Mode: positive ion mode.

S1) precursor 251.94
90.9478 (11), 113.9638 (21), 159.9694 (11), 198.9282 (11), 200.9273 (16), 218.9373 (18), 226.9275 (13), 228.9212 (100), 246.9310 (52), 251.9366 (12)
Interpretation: Likely inorganic or metal-containing ion. RT 787 s.

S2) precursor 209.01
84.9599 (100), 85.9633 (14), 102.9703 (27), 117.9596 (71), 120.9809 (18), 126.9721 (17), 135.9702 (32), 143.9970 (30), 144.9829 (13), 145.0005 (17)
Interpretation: Likely inorganic or metal-containing ion. RT 788 s.

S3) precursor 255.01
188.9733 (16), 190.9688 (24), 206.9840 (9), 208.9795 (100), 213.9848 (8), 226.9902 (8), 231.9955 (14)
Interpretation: Likely inorganic or metal-containing ion. RT 794 s.

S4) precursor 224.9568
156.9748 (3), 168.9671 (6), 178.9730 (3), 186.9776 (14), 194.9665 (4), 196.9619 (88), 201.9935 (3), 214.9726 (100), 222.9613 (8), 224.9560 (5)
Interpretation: Likely inorganic or metal-containing ion. RT 807 s.

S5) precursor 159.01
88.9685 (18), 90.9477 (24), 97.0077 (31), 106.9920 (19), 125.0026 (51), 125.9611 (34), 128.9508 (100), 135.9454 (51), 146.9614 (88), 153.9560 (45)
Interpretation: Probably not a sample metabolite as such: calcium adduct ion, CaC6H5N3+. RT 814 s.

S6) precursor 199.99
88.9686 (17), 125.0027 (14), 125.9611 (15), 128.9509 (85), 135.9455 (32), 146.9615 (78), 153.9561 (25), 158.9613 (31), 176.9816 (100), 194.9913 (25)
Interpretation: Likely inorganic or metal-containing ion. RT 816 s.

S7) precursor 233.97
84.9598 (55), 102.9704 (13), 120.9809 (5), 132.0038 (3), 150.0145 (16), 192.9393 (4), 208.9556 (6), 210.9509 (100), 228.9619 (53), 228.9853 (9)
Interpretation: Likely inorganic or metal-containing ion. RT 820 s.

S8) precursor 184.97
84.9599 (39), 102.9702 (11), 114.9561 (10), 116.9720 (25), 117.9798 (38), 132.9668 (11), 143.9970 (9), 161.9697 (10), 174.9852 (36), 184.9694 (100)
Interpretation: Likely inorganic or metal-containing ion. RT 833 s.

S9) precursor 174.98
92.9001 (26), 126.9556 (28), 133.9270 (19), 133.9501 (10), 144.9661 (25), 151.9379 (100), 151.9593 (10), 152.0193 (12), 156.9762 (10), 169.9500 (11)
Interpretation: Likely inorganic or metal-containing ion. RT 836 s.

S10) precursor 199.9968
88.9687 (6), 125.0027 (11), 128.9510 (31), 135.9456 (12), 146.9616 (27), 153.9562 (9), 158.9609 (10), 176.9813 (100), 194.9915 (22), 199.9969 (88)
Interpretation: Likely inorganic or metal-containing ion. RT 887 s.

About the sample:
Acquired on: Q-Exactive
Study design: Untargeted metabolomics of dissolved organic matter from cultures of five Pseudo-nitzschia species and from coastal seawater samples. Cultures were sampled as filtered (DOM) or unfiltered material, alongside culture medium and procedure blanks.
Run type: medium control
Extract: filtered (DOM)
Material: culture dissolved organic matter
Study: Pseudonitzschia Metabolomes
Accession: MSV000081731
